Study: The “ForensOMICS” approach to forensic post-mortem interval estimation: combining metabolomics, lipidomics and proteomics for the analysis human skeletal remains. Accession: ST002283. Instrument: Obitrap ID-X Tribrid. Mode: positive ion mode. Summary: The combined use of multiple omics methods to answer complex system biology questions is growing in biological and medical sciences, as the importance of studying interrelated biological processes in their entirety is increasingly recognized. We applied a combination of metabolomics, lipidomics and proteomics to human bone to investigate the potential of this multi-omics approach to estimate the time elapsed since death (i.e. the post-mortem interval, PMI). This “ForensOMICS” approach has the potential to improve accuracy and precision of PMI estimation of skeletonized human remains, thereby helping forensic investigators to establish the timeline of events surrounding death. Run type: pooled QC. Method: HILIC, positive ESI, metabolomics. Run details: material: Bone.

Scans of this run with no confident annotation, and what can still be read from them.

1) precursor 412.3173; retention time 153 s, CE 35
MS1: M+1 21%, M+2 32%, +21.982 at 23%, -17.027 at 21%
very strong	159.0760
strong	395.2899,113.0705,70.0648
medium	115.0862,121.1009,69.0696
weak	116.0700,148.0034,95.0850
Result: A weak lead: FA 16:1 amide of citrulline, C22H41N3O4, [M+H]+. Confidence 0.67.
Peaks:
  395.2899: C22H39N2O4+ (loss of NH3)
  159.0760: C6H11N2O3+
  121.1009: C9H13+
  116.0700: C5H10NO2+
  115.0862: C5H11N2O+
  113.0705: C5H9N2O+
  95.0850: C7H11+
  70.0648: C4H8N+
  69.0696: C5H9+

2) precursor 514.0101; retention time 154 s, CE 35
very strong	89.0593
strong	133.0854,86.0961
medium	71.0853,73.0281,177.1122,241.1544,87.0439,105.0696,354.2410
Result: Tentative formulas, best first: C22H13ClN3O8S+ 0.14. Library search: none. The spectrum may be mixed.

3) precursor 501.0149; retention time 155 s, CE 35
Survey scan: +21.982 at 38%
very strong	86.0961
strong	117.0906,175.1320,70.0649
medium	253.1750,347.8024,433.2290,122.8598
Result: No confident formula. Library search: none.

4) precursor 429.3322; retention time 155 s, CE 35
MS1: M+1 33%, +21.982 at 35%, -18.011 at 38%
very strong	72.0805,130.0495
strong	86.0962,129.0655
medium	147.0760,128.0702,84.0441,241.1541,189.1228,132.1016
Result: Ion C23H45N2O5+, likely [M+H]+ of C23H44N2O5; structure open. Class: Carboxylic acids and derivatives. This scan alone may not settle the call. Confidence 0.92.
Peaks:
  241.1541: C12H21N2O3+ (loss of C11H24O2)
  189.1228: C8H17N2O3+
  147.0760: C5H11N2O3+
  132.1016: C6H14NO2+
  130.0495: C5H8NO3+
  129.0655: C5H9N2O2+
  128.0702: C6H10NO2+
  86.0962: C5H12N+
  84.0441: C4H6NO+
  72.0805: C4H10N+

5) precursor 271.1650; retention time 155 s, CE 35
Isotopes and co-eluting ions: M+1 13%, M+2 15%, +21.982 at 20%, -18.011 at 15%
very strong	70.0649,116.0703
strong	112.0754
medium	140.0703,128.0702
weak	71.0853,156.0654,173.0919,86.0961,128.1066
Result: [M+H]+ of C13H22N2O4; a weak lead is 1-[2-(hexanoylamino)acetyl]pyrrolidine-2-carboxylic acid, CCCCCC(=O)NCC(=O)N1CCCC1C(=O)O or something close to it. Class: Carboxylic acids and derivatives. Confidence 0.51.
Peaks:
  173.0919: C7H13N2O3+ (loss of C6H10O)
  156.0654: C7H10NO3+ (loss of C6H13NO)
  140.0703: C7H10NO2+ (loss of C6H13NO2)
  128.1066: C7H14NO+ (loss of C6H9NO3)
  128.0702: C6H10NO2+ (loss of C7H13NO2)
  116.0703: C5H10NO2+ (loss of C8H13NO2)
  112.0754: C6H10NO+ (loss of C7H13NO3)
  86.0961: C5H12N+ (loss of C8H11NO4)
  71.0853: C5H11+
  70.0649: C4H8N+
Ranked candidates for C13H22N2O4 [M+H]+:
  1-[2-(hexanoylamino)acetyl]pyrrolidine-2-carboxylic acid, CCCCCC(=O)NCC(=O)N1CCCC1C(=O)O 0.51
  none of these 0.49

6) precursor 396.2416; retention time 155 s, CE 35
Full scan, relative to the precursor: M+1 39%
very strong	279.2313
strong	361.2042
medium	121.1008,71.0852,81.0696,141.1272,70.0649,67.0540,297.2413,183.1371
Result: Tentative composition C18H38NO6S+. This scan alone may not settle the call. Confidence 0.76.
Peaks:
  361.2042: C18H33O5S+ (loss of H2O + NH3)
  297.2413: C18H33O3+ (loss of H5NO3S)
  183.1371: C11H19O2+
  141.1272: C9H17O+
  121.1008: C9H13+
  81.0696: C6H9+
  71.0852: C5H11+
  67.0540: C5H7+

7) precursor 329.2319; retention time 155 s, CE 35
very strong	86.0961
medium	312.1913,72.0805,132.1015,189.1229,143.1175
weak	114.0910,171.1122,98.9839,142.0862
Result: No confident formula. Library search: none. The spectrum may be mixed.

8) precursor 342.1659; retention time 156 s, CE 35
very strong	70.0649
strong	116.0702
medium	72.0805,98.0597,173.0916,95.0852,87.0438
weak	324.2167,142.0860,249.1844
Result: Tentative composition C15H24N3O6+. The call may need more than this one scan. Confidence 0.74. The spectrum may be mixed.
Peaks:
  173.0916: C7H13N2O3+ (loss of C8H11NO3)
  142.0860: C7H12NO2+
  116.0702: C5H10NO2+
  98.0597: C5H8NO+
  95.0852: C7H11+
  87.0438: C4H7O2+
  72.0805: C4H10N+
  70.0649: C4H8N+
Ranked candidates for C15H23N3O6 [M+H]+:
  Pro-Glu-Pro, O=C(O)CCC(NC(=O)C1CCCN1)C(=O)N1CCCC1C(=O)O 0.38
  none of these 0.62

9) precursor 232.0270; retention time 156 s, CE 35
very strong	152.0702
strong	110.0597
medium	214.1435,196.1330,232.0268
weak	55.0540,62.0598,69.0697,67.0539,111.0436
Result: Likely Paracetamol sulfate, CC(=O)Nc1ccc(OS(=O)(=O)O)cc1 (C8H9NO5S, [M+H]+). Class: Organic sulfuric acids and derivatives. Confidence 0.72.
Peaks:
  232.0268: C8H10NO5S+ (precursor)
  152.0702: C8H10NO2+ (piece *Oc1ccc(NC(C)=O)cc1)
  110.0597: C6H8NO+ (loss of C2H2O4S)
  69.0697: C5H9+ (loss of C3HNO5S)
  67.0539: C5H7+ (loss of C3H3NO5S)
  55.0540: C4H7+ (loss of C4H3NO5S)
Ranked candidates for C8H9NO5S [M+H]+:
  Paracetamol sulfate, CC(=O)Nc1ccc(OS(=O)(=O)O)cc1 0.72
  none of these 0.28

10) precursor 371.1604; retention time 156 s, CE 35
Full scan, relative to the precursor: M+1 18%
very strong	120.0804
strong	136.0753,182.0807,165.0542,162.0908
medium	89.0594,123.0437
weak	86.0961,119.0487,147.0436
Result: [M+H]+ of C20H22N2O5; a weak lead is CC(=O)NC(Cc1ccccc1)C(=O)NC(Cc1ccc(O)cc1)C(=O)O or something close to it. Class: Carboxylic acids and derivatives. Confidence 0.65.
Peaks:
  182.0807: C9H12NO3+ (loss of C11H11NO2)
  165.0542: C9H9O3+
  162.0908: C10H12NO+
  147.0436: C9H7O2+
  136.0753: C8H10NO+
  123.0437: C7H7O2+
  120.0804: C8H10N+
  119.0487: C8H7O+
  86.0961: C5H12N+
Ranked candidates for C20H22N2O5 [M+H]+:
  CC(=O)NC(Cc1ccccc1)C(=O)NC(Cc1ccc(O)cc1)C(=O)O 0.65
  none of these 0.35

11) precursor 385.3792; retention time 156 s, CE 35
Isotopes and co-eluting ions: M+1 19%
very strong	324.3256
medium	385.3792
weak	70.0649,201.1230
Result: [M+H]+ of C23H48N2O2; a weak lead is N,N-dimethyl-3-(octadecanoylamino)propan-1-amine oxide, CCCCCCCCCCCCCCCCCC(=O)NCCC[N+](C)(C)[O-] or something close to it. Class: Fatty Acyls. Confidence 0.57.
Peaks:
  385.3792: C23H49N2O2+ (precursor)
  324.3256: C21H42NO+ (loss of C2H7NO)
  70.0649: C4H8N+
Ranked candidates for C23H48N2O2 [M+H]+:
  N,N-dimethyl-3-(octadecanoylamino)propan-1-amine oxide, CCCCCCCCCCCCCCCCCC(=O)NCCC[N+](C)(C)[O-] 0.57
  CC(C)CCCCCCCCCCCCCCC(=O)NCCC[N+](C)(C)[O-] 0.05
  none of these 0.38

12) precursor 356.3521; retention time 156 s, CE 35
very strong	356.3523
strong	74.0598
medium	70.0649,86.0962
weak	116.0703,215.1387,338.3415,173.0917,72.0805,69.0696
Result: Tentative composition C22H46NO2+. Confidence 0.65. The spectrum may be mixed.
Peaks:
  356.3523: C22H46NO2+ (precursor)
  338.3415: C22H44NO+ (loss of H2O)
  116.0703: C5H10NO2+
  86.0962: C5H12N+
  74.0598: C3H8NO+
  72.0805: C4H10N+
  70.0649: C4H8N+
  69.0696: C5H9+
Ranked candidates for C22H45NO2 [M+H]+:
  n-oleyldiethanolamine, CCCCCCCCC=CCCCCCCCCN(CCO)CCO 0.43
  none of these 0.57

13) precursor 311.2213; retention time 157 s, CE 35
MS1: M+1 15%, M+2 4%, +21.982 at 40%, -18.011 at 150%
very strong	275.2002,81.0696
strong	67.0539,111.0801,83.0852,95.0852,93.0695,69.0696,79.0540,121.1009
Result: Mass differences fit 2 H2O to 275.2002. No confident formula. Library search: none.

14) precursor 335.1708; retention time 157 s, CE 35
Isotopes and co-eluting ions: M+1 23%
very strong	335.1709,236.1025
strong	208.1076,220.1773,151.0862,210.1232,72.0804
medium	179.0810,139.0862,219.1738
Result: Tentative composition C16H23N4O4+. Confidence 0.70.
Peaks:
  335.1709: C16H23N4O4+ (precursor)
  236.1025: C11H14N3O3+ (loss of C5H9NO)
  210.1232: C10H16N3O2+ (loss of C6H7NO2)
  208.1076: C10H14N3O2+ (loss of C6H9NO2)
  179.0810: C9H11N2O2+ (loss of C7H12N2O2)
  151.0862: C8H11N2O+ (loss of C8H12N2O3)
  139.0862: C7H11N2O+ (loss of C9H12N2O3)
  72.0804: C4H10N+

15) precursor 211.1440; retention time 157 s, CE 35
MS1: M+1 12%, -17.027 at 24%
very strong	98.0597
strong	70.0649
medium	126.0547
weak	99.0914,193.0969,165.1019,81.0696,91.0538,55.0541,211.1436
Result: Ion C11H19N2O2+, likely [M+H]+ of C11H18N2O2; structure open. Confidence 0.85.
Peaks:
  211.1436: C11H19N2O2+ (precursor)
  165.1019: C9H13N2O+ (loss of C2H6O)
  126.0547: C6H8NO2+ (loss of C5H11N)
  99.0914: C5H11N2+ (loss of C6H8O2)
  98.0597: C5H8NO+ (loss of C6H11NO)
  91.0538: C7H7+ (loss of C4H12N2O2)
  81.0696: C6H9+ (loss of C5H10N2O2)
  70.0649: C4H8N+ (loss of C7H11NO2)
  55.0541: C4H7+ (loss of C7H12N2O2)
Ranked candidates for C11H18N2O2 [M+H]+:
  Cyclo(proline-leucine), CC(C)CC1NC(=O)C2CCCN2C1=O 0.17
  N-cyclopentyl-1-formylpyrrolidine-2-carboxamide, O=CN1CCCC1C(=O)NC1CCCC1 0.04
  2-(piperidine-1-carbonyl)pyrrolidine-1-carbaldehyde, O=CN1CCCC1C(=O)N1CCCCC1 0.04
  none of these 0.75

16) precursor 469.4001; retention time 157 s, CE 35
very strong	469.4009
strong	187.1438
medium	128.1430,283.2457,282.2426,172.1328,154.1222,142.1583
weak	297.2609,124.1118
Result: No confident formula. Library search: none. The spectrum may be mixed.

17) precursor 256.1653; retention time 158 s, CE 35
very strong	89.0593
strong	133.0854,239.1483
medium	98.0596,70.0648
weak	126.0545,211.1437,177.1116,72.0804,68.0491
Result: Tentative composition C12H22N3O3+. Class: Carboxylic acids and derivatives. Confidence 0.74. The spectrum may be mixed.
Peaks:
  211.1437: C11H19N2O2+ (loss of CH3NO)
  126.0545: C6H8NO2+ (loss of C6H14N2O)
  98.0596: C5H8NO+ (loss of C7H14N2O2)
  72.0804: C4H10N+ (loss of C8H12N2O3)
  70.0648: C4H8N+ (loss of C8H14N2O3)
  68.0491: C4H6N+ (loss of C8H16N2O3)

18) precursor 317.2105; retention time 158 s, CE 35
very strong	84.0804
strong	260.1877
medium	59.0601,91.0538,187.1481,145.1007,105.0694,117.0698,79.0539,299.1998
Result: No confident formula. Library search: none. The spectrum may be mixed.

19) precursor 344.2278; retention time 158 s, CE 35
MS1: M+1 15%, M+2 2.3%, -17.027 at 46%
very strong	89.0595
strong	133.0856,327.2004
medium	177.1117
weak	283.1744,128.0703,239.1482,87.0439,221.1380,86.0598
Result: Likely heptaethylene glycol, OCCOCCOCCOCCOCCOCCOCCO (C14H30O8, [M+NH4]+). Class: Organooxygen compounds. Confidence 0.73.
Peaks:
  327.2004: C14H31O8+ (loss of NH3)
  283.1744: C12H27O7+ (piece *OCCOCCOCCOCCOCCOCCO)
  177.1117: C8H17O4+ (piece *CCOCCOCCOCCO)
  133.0856: C6H13O3+ (piece *CCOCCOCCO)
  89.0595: C4H9O2+ (piece *CCOCCO)
Ranked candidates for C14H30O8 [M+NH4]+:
  heptaethylene glycol, OCCOCCOCCOCCOCCOCCOCCO 0.73
  none of these 0.27

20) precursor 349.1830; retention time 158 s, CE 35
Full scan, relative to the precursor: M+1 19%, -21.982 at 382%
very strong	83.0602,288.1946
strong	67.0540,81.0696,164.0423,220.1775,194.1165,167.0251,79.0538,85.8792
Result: Composition C14H30NaO8+; not identified further. Another ion of the same compound would help confirm this. Much of the strong signal is not assigned to this ion.

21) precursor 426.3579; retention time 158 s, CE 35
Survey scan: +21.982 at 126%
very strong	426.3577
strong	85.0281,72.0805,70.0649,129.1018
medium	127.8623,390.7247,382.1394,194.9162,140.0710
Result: Tentative composition C25H48NO4+. This scan alone may not settle the call.

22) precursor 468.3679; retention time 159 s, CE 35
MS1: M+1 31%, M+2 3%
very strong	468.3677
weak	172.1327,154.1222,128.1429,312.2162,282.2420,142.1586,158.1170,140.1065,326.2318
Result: Tentative composition C27H50NO5+. Confidence 0.81.
Peaks:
  468.3677: C27H50NO5+ (precursor)
  326.2318: C18H32NO4+ (loss of C9H18O)
  312.2162: C17H30NO4+ (loss of C10H20O)
  282.2420: C17H32NO2+ (loss of C10H18O3)
  172.1327: C9H18NO2+
  158.1170: C8H16NO2+
  154.1222: C9H16NO+
  142.1586: C9H20N+
  140.1065: C8H14NO+
  128.1429: C8H18N+

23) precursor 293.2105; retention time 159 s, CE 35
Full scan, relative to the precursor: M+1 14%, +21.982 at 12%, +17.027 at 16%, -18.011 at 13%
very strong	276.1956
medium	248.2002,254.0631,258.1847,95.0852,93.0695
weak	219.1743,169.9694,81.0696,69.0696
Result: Composition C18H29O3+; not identified further. This scan alone may not settle the call. Much of the strong signal is not assigned to this ion.

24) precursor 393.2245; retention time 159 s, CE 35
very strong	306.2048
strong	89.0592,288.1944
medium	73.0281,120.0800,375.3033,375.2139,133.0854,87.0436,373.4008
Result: Mass differences fit H2O to 375.2139. No confident formula. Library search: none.

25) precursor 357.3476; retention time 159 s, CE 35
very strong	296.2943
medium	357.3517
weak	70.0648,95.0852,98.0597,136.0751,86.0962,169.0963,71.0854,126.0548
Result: Ion C21H45N2O2+, likely [M+H]+ of C21H44N2O2; structure open. Confidence 0.89.
Peaks:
  296.2943: C19H38NO+ (loss of C2H7NO)
  98.0597: C5H8NO+
  95.0852: C7H11+
  86.0962: C5H12N+
  71.0854: C5H11+
  70.0648: C4H8N+
Ranked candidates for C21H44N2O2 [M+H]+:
  3-(hexadecanoylamino)-N,N-dimethylpropan-1-amine oxide, CCCCCCCCCCCCCCCC(=O)NCCC[N+](C)(C)[O-] 0.25
  N-[3-(2-hydroxyethylamino)propyl]hexadecanamide, CCCCCCCCCCCCCCCC(=O)NCCCNCCO 0.06
  none of these 0.69

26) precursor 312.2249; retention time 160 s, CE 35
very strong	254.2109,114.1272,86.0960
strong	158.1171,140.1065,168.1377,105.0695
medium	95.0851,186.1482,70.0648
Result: No confident formula. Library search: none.

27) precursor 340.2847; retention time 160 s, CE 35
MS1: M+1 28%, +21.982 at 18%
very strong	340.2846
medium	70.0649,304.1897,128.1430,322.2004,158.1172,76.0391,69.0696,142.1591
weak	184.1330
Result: Tentative composition C20H38NO3+. This scan alone may not settle the call. Confidence 0.76.
Peaks:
  340.2846: C20H38NO3+ (precursor)
  184.1330: C10H18NO2+ (loss of C10H20O)
  158.1172: C8H16NO2+ (loss of C12H22O)
  142.1591: C9H20N+ (loss of C11H18O3)
  128.1430: C8H18N+
  76.0391: C2H6NO2+
  70.0649: C4H8N+
  69.0696: C5H9+

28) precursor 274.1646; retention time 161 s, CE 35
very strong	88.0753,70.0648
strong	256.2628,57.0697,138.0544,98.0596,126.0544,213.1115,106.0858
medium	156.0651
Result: Tentative composition C13H24NO5+. Confidence 0.81. The spectrum may be mixed.
Peaks:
  213.1115: C11H17O4+ (loss of C2H7NO)
  156.0651: C7H10NO3+ (loss of C6H14O2)
  138.0544: C7H8NO2+ (loss of C6H16O3)
  126.0544: C6H8NO2+ (loss of C7H16O3)
  106.0858: C4H12NO2+ (loss of C9H12O3)
  98.0596: C5H8NO+ (loss of C8H16O4)
  88.0753: C4H10NO+ (loss of C9H14O4)
  70.0648: C4H8N+
  57.0697: C4H9+

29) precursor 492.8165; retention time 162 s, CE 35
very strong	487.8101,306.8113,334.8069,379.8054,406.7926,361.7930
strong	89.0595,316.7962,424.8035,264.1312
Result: Likely inorganic or metal-containing ion. Confidence 0.65.

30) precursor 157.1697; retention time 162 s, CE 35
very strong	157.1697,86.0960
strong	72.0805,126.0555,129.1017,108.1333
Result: Ion C9H21N2+, likely [M+H]+ of C9H20N2; structure open. Confidence 0.89.
Peaks:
  157.1697: C9H21N2+ (precursor)
  86.0960: C5H12N+ (loss of C4H9N)
  72.0805: C4H10N+ (loss of C5H11N)

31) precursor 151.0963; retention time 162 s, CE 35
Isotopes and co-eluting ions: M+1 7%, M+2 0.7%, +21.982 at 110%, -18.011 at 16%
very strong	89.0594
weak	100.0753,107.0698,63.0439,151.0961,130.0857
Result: Likely Triethylene glycol, OCCOCCOCCO (C6H14O4, [M+H]+). Class: Organooxygen compounds. Confidence 0.81.
Peaks:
  151.0961: C6H15O4+ (precursor)
  89.0594: C4H9O2+ (piece *CCOCCO)
Ranked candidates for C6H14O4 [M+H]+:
  Triethylene glycol, OCCOCCOCCO 0.81
  none of these 0.19

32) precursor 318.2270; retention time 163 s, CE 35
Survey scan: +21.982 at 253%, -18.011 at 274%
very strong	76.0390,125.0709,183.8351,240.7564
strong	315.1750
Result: Tentative composition C16H32NO5+. This scan alone may not settle the call. Much of the strong signal is not assigned to this ion.

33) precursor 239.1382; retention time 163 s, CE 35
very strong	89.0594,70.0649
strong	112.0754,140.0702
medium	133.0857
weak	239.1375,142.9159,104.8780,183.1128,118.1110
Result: Ion C12H19N2O3+, likely [M+H]+ of C12H18N2O3; structure open. Confidence 0.73. The spectrum may be mixed.
Peaks:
  239.1375: C12H19N2O3+ (precursor)
  183.1128: C9H15N2O2+ (loss of C3H4O)
  140.0702: C7H10NO2+ (loss of C5H9NO)
  112.0754: C6H10NO+ (loss of C6H9NO2)
  70.0649: C4H8N+ (loss of C8H11NO3)
Ranked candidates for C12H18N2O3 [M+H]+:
  CC(=O)N1CCCC1C(=O)N1CCCC1C=O 0.46
  none of these 0.54

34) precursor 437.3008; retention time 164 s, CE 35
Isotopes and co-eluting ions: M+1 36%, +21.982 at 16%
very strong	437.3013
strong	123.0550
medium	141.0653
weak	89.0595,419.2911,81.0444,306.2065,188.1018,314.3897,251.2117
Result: Ion C24H41N2O5+, likely [M+H]+ of C24H40N2O5; structure open. This scan alone may not settle the call. Confidence 0.72.
Peaks:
  437.3013: C24H41N2O5+ (precursor)
  251.2117: C15H27N2O+ (loss of C9H14O4)
  141.0653: C6H9N2O2+
  123.0550: C6H7N2O+
  81.0444: C4H5N2+
